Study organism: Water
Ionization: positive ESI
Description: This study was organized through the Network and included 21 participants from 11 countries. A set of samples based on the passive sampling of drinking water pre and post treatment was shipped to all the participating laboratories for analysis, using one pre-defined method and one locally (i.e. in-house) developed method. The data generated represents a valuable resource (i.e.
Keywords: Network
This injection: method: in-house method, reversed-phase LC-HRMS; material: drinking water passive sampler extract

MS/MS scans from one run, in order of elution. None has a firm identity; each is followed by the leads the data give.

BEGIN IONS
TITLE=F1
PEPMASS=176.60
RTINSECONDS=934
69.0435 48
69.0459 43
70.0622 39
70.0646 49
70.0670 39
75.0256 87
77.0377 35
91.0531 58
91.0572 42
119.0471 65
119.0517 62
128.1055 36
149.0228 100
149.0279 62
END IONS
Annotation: Unknown.

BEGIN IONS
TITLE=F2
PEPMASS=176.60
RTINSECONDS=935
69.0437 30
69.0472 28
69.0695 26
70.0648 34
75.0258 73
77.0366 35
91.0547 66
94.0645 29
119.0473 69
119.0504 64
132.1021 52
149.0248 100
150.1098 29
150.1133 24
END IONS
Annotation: Not annotated.

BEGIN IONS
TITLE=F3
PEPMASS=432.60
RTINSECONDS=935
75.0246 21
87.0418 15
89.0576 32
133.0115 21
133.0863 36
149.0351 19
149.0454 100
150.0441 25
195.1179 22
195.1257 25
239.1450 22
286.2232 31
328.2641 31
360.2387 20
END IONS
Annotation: Small ions: 149.0454 C6H5N4O+, 133.0863 C6H13O3+. Commonly read as 133.0863 (polyethylene glycol unit), though other structures fit.

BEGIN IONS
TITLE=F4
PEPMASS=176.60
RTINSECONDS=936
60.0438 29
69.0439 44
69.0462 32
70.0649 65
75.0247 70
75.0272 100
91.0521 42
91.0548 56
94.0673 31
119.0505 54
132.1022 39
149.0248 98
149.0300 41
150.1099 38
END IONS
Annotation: Unknown.

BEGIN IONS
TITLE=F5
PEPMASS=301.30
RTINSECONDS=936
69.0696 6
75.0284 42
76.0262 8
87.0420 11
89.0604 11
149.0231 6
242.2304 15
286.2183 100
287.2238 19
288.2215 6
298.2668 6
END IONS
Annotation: Small ions: 69.0696 C5H9+.

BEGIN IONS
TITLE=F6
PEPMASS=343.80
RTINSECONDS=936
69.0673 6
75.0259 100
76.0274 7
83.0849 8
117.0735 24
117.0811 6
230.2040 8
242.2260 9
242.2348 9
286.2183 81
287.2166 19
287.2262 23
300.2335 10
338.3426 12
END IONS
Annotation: Not annotated.

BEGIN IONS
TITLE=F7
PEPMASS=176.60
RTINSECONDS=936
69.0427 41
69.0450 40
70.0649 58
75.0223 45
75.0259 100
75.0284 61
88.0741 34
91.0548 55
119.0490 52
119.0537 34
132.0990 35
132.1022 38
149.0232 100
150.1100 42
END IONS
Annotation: Unknown.

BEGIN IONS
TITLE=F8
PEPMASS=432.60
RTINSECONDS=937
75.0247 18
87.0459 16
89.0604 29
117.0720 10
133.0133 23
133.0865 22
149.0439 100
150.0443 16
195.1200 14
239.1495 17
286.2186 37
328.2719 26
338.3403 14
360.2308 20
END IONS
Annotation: Small ions: 133.0865 C6H13O3+. Commonly read as 133.0865 (polyethylene glycol unit), though other structures fit.
